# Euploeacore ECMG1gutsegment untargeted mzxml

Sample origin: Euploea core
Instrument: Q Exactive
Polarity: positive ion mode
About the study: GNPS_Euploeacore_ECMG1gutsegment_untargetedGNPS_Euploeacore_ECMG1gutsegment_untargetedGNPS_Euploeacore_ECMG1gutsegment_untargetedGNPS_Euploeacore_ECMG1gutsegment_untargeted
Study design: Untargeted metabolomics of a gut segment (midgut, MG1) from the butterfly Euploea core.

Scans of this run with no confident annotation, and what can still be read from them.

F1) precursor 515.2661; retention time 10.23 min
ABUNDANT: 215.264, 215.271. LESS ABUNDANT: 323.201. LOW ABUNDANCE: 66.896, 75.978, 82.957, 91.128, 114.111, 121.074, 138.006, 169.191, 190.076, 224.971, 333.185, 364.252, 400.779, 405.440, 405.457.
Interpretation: Tentative composition C29H39O8+. A better scan would help confirm this. Much of the strong signal is not assigned to this ion.

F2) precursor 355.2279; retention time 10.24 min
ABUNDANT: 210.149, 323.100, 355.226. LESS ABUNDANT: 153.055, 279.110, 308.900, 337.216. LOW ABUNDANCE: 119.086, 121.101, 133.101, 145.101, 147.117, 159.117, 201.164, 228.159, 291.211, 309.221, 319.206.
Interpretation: Tentative composition C23H31O3+. Much of the strong signal is not assigned to this ion.

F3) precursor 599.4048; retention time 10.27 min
ABUNDANT: 210.149 [C12H20NO2+], 215.043 [C8H9NO6+•], 215.050, 337.212 [C18H29N2O4+], 581.390 [C30H53N4O7+ (loss of H2O)]. LESS ABUNDANT: 228.159 [C12H22NO3+], 245.186 [C12H25N2O3+], 336.228 [C18H30N3O3+], 354.239 [C18H32N3O4+], 355.223 [C18H31N2O5+], 405.658, 405.673, 436.317 [C24H42N3O4+], 454.327 [C24H44N3O5+], 541.298, 563.381 [C30H51N4O6+ (loss of 2 H2O)]. LOW ABUNDANCE: 75.921, 227.176 [C12H23N2O2+].
Interpretation: Likely formula C30H54N4O8 ([M+H]+, ion C30H55N4O8+). A better scan would help confirm this.

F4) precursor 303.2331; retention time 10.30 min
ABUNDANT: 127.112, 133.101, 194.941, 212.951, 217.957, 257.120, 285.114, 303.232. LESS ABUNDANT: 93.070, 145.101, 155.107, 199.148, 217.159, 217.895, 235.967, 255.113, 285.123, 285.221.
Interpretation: Composition C20H31O2+; not identified further.

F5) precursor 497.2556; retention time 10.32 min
ABUNDANT: 323.200 [C22H27O2+]. LESS ABUNDANT: 145.101 [C11H13+], 263.179 [C20H23+], 277.195 [C21H25+]. LOW ABUNDANCE: 131.086 [C10H11+], 147.065 [C6H11O4+], 171.117 [C13H15+], 199.148, 213.164 [C16H21+], 229.122 [C15H17O2+], 255.137, 287.179 [C22H23+], 305.190 [C22H25O+], 312.696, 333.185 [C23H25O2+], 351.195 [C23H27O3+], 405.891, 497.254 [precursor].
Interpretation: Tentatively calactin, CC1CC(O)C2(O)OC3CC4(C=O)C(CCC5C4CCC4(C)C(C6=CC(=O)OC6)CCC54O)CC3OC2O1 or a related isomer (C29H40O9, [M+H-2H2O]+).
Candidates for C29H40O9 [M+H-2H2O]+, with the chance of each: calactin, CC1CC(O)C2(O)OC3CC4(C=O)C(CCC5C4CCC4(C)C(C6=CC(=O)OC6)CCC54O)CC3OC2O1 24%; something else 76%

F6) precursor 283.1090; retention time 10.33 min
ABUNDANT: 241.097 [C14H13N2O2+ (loss of C2H2O)], 283.108 [precursor]. LESS ABUNDANT: 255.113 [C15H15N2O2+ (loss of CO)]. LOW ABUNDANCE: 213.102, 226.073, 227.118, 240.089.
Interpretation: Tentative composition C16H15N2O3+. This ion alone may not settle the call.

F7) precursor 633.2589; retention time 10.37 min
ABUNDANT: 285.123 [C16H17N2O3+], 303.134 [C16H19N2O4+]. LESS ABUNDANT: 301.118 [C16H17N2O4+]. LOW ABUNDANCE: 140.070 [C7H10NO2+], 146.060, 148.076 [C9H10NO+], 243.113 [C14H15N2O2+], 287.139 [C16H19N2O3+], 304.366, 313.118, 405.427, 405.444, 405.457, 430.176, 448.186, 474.166 [C26H24N3O6+], 483.925, 571.255 [C32H35N4O6+ (loss of CH2O3)].
Interpretation: Likely formula C33H36N4O9 ([M+H]+, ion C33H37N4O9+). Likely class: Tetrapyrroles and derivatives.

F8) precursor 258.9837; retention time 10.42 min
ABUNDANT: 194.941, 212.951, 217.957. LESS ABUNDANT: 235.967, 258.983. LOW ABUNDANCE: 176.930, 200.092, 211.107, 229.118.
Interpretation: Likely inorganic or metal-containing ion.

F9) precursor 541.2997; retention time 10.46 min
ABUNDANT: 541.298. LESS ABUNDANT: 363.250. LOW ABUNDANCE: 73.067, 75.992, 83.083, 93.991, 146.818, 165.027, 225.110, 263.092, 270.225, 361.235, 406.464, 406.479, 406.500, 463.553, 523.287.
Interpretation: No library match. Tentative formulas, best first: C27H42N4NaO6+ (61% of fragment height). Losses from the precursor: H2O to 523.287, C6H12O6 to 361.235.

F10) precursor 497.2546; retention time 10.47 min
ABUNDANT: 215.063, 215.070 [C13H11O3+], 323.200 [C22H27O2+]. LESS ABUNDANT: 263.180 [C20H23+], 405.773. LOW ABUNDANCE: 60.890, 83.050 [C5H7O+], 107.864, 129.998, 131.086 [C10H11+], 143.085 [C11H11+], 145.101 [C11H13+], 149.096 [C10H13O+], 213.164 [C16H21+], 229.123 [C15H17O2+], 305.190 [C22H25O+], 405.791, 485.214.
Interpretation: Tentatively calactin, CC1CC(O)C2(O)OC3CC4(C=O)C(CCC5C4CCC4(C)C(C6=CC(=O)OC6)CCC54O)CC3OC2O1 (C29H40O9, [M+H-2H2O]+). Likely class: Steroids and steroid derivatives.
Candidates for C29H40O9 [M+H-2H2O]+, with the chance of each: calactin, CC1CC(O)C2(O)OC3CC4(C=O)C(CCC5C4CCC4(C)C(C6=CC(=O)OC6)CCC54O)CC3OC2O1 58%; CC1OC(OC2CCC3(C=O)C(=CCC4C3CCC3(C)C(C5=CC(=O)OC5)CCC43O)C2)C(O)C(O)C1O 6%; CC1CC(O)C2(O)OC3CC4(C=O)C(CCC5C4CCC4(C)C(C6=CCOC6=O)CCC54O)CC3OC2O1 4%; something else 32%

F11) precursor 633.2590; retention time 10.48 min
ABUNDANT: 285.123 [C16H17N2O3+], 303.134 [C16H19N2O4+]. LESS ABUNDANT: 301.118 [C16H17N2O4+]. LOW ABUNDANCE: 79.982, 131.839, 148.859, 243.113 [C14H15N2O2+], 255.113 [C15H15N2O2+], 264.806, 287.138 [C16H19N2O3+], 313.118 [C17H17N2O4+], 407.666, 407.687, 430.175 [C25H24N3O4+], 435.840, 448.186 [C25H26N3O5+], 499.048, 595.004.
Interpretation: Likely formula C33H36N4O9 ([M+H]+, ion C33H37N4O9+). Likely class: Tetrapyrroles and derivatives.

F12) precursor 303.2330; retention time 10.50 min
ABUNDANT: 127.112 [C8H15O+], 133.101 [C10H13+], 194.941, 212.951, 217.957, 285.123, 303.232 [precursor]. LESS ABUNDANT: 71.050 [C4H7O+], 121.101 [C9H13+], 145.101 [C11H13+], 147.117 [C11H15+], 155.107 [C9H15O2+], 199.148 [C15H19+], 215.128, 217.159 [C15H21O+ (loss of C5H10O)], 235.967, 243.113, 285.221 [C20H29O+ (loss of H2O)].
Interpretation: Composition C20H31O2+; not identified further.

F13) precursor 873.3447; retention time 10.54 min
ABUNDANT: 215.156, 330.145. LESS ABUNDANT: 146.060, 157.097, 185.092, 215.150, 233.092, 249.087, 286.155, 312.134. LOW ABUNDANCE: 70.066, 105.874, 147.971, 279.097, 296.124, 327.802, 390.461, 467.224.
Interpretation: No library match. No confident formula. By mass alone: 70.066 C4H8N+.

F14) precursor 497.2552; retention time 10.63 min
ABUNDANT: 323.200 [C22H27O2+]. LESS ABUNDANT: 90.991, 108.069, 145.101 [C11H13+], 186.005, 213.164 [C16H21+], 277.195 [C21H25+], 278.766, 317.212 [C20H29O3+], 338.731, 348.903, 479.242 [C29H35O6+ (loss of H2O)], 482.855, 497.253 [precursor]. LOW ABUNDANCE: 83.049 [C5H7O+], 133.045, 165.052, 305.190 [C22H25O+].
Interpretation: Tentative composition C29H37O7+.
Candidates for C29H40O9 [M+H-2H2O]+, with the chance of each: calactin, CC1CC(O)C2(O)OC3CC4(C=O)C(CCC5C4CCC4(C)C(C6=CC(=O)OC6)CCC54O)CC3OC2O1 13%; something else 87%

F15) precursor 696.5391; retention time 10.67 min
ABUNDANT: 679.511 [C36H67N6O6+ (loss of NH3)]. LESS ABUNDANT: 216.809, 661.500 [C36H65N6O5+ (loss of H2O + NH3)]. LOW ABUNDANCE: 209.165, 210.149, 216.803, 336.228, 435.333, 452.359, 562.396.
Interpretation: Likely formula C36H66N6O6 ([M+NH4]+, ion C36H70N7O6+).
Candidates for C36H66N6O6 [M+NH4]+, with the chance of each: O=C1CCCCCNC(=O)CCCCCNC(=O)CCCCCNC(=O)CCCCCNC(=O)CCCCCNC(=O)CCCCCN1 52%; CC(C)CC1NC(=O)C(CC(C)C)NC(=O)C(CC(C)C)NC(=O)C(CC(C)C)NC(=O)C(CC(C)C)NC(=O)C(CC(C)C)NC1=O 4%; something else 44%

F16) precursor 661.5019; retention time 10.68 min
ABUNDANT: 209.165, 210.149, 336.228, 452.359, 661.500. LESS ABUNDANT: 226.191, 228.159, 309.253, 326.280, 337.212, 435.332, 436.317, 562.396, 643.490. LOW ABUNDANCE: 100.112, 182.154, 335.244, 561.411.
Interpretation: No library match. No confident formula. Losses from the precursor: H2O to 643.490. By mass alone: 100.112 C6H14N+.

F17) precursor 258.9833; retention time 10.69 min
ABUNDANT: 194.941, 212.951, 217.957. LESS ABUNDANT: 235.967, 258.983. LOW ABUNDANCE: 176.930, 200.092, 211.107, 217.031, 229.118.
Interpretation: Likely inorganic or metal-containing ion.

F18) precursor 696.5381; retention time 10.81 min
ABUNDANT: 679.511 [C36H67N6O6+ (loss of NH3)]. LESS ABUNDANT: 216.799, 661.500 [C36H65N6O5+ (loss of H2O + NH3)]. LOW ABUNDANCE: 126.164, 209.165 [C12H21N2O+], 210.149, 216.794, 216.805, 336.228, 337.213, 408.297, 435.332, 436.316, 452.360.
Interpretation: Tentative composition C36H70N7O6+. A better scan would help confirm this.
Candidates for C36H66N6O6 [M+NH4]+, with the chance of each: O=C1CCCCCNC(=O)CCCCCNC(=O)CCCCCNC(=O)CCCCCNC(=O)CCCCCNC(=O)CCCCCN1 32%; CC(C)CC1NC(=O)C(CC(C)C)NC(=O)C(CC(C)C)NC(=O)C(CC(C)C)NC(=O)C(CC(C)C)NC(=O)C(CC(C)C)NC1=O 3%; something else 65%

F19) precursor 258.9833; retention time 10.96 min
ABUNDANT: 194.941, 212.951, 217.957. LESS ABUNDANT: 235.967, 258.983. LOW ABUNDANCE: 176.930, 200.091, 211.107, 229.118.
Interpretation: Likely inorganic or metal-containing ion.

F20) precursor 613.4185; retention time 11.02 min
ABUNDANT: 210.149 [C12H20NO2+], 228.159 [C12H22NO3+], 337.212 [C18H29N2O4+]. LESS ABUNDANT: 215.234, 242.175 [C13H24NO3+], 259.201 [C13H27N2O3+], 336.228 [C18H30N3O3+], 355.223 [C18H31N2O5+], 369.238 [C19H33N2O5+], 436.317 [C24H42N3O4+], 454.327 [C24H44N3O5+], 468.343 [C25H46N3O5+], 595.406 [C31H55N4O7+ (loss of H2O)], 613.417 [precursor]. LOW ABUNDANCE: 209.165 [C12H21N2O+], 227.175 [C12H23N2O2+], 453.343, 581.391 [C30H53N4O7+ (loss of CH4O)].
Interpretation: Likely formula C31H56N4O8 ([M+H]+, ion C31H57N4O8+). Likely class: Fatty Acyls.

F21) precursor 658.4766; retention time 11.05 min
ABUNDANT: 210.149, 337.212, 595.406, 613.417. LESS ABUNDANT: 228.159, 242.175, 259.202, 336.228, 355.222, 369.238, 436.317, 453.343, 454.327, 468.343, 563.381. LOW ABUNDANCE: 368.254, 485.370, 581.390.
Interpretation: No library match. No confident formula. Losses from the precursor: C2H7N to 613.417.

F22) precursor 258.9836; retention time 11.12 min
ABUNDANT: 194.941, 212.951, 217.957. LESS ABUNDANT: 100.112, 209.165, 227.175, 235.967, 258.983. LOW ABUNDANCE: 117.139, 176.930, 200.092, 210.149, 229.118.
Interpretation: Likely inorganic or metal-containing ion. A better scan would help confirm this.

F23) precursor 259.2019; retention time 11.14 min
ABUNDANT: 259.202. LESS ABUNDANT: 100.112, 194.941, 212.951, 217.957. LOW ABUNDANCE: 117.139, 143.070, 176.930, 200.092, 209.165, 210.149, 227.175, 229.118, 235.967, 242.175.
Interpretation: Tentative composition C13H27N2O3+. The call may need more than this one scan.

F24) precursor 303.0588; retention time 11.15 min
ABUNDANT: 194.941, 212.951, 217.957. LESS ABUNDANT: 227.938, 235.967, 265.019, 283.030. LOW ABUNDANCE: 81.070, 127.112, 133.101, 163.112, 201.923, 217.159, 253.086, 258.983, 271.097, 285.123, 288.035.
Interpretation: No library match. No confident formula. By mass alone: 81.070 C6H9+.

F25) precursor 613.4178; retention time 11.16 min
ABUNDANT: 210.149 [C12H20NO2+], 228.159 [C12H22NO3+], 337.212 [C18H29N2O4+], 613.416 [precursor]. LESS ABUNDANT: 209.165 [C12H21N2O+], 242.175 [C13H24NO3+], 259.202 [C13H27N2O3+], 336.228 [C18H30N3O3+], 355.222 [C18H31N2O5+], 369.238 [C19H33N2O5+], 436.317 [C24H42N3O4+], 581.391 [C30H53N4O7+ (loss of CH4O)], 595.406 [C31H55N4O7+ (loss of H2O)]. LOW ABUNDANCE: 245.186 [C12H25N2O3+], 453.343, 454.327 [C24H44N3O5+], 468.343 [C25H46N3O5+], 471.354 [C24H47N4O5+].
Interpretation: Likely formula C31H56N4O8 ([M+H]+, ion C31H57N4O8+).
